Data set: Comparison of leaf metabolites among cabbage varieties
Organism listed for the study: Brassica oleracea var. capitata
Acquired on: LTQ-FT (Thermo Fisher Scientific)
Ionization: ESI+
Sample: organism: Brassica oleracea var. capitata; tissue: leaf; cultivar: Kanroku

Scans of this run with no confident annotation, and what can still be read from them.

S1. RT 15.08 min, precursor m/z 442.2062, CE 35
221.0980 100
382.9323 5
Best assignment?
Reads as siloxane background ion. A better scan would help confirm this. (p = 0.93)

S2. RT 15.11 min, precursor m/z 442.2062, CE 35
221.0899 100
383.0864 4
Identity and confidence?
Reads as siloxane background ion. A better scan would help confirm this. (p = 0.93)

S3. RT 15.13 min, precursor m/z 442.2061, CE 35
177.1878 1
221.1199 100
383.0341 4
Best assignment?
Reads as siloxane background ion. A better scan would help confirm this. (p = 0.93)

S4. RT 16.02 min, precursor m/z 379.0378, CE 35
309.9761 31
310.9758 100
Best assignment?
Reads as inorganic or metal-containing ion. A better scan would help confirm this. (p = 0.78)

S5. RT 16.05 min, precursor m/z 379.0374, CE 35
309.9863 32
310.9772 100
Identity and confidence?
Reads as inorganic or metal-containing ion. A better scan would help confirm this. (p = 0.78)

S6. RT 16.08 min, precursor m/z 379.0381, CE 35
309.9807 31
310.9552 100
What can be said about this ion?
Reads as inorganic or metal-containing ion. A better scan would help confirm this. (p = 0.78)

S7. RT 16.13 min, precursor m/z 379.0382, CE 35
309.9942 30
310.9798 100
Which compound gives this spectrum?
Reads as inorganic or metal-containing ion. A better scan would help confirm this. (p = 0.78)

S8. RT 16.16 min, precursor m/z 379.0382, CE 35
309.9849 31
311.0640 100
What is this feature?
Reads as inorganic or metal-containing ion. A better scan would help confirm this. (p = 0.78)

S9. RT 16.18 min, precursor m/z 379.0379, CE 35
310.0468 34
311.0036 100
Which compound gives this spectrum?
Reads as inorganic or metal-containing ion. A better scan would help confirm this. (p = 0.78)

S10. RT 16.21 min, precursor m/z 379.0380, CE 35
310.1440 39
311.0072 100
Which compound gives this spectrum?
Reads as inorganic or metal-containing ion. A better scan would help confirm this. (p = 0.78)

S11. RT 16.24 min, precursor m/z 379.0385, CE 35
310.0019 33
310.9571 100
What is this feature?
Reads as inorganic or metal-containing ion. A better scan would help confirm this. (p = 0.78)

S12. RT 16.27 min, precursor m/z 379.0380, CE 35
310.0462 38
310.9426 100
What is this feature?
Reads as inorganic or metal-containing ion. A better scan would help confirm this. (p = 0.78)

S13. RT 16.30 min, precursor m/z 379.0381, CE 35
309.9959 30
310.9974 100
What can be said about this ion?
Reads as inorganic or metal-containing ion. A better scan would help confirm this. (p = 0.78)

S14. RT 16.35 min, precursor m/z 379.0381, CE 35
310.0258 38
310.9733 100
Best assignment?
Reads as inorganic or metal-containing ion. A better scan would help confirm this. (p = 0.78)

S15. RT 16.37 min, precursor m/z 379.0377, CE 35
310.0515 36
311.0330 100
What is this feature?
Reads as inorganic or metal-containing ion. A better scan would help confirm this. (p = 0.78)

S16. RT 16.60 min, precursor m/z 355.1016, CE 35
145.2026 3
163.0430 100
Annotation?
Ion formula C16H19O9+; adduct and structure open. A better scan would help confirm this. Some main peaks are unassigned, so the spectrum may be mixed.
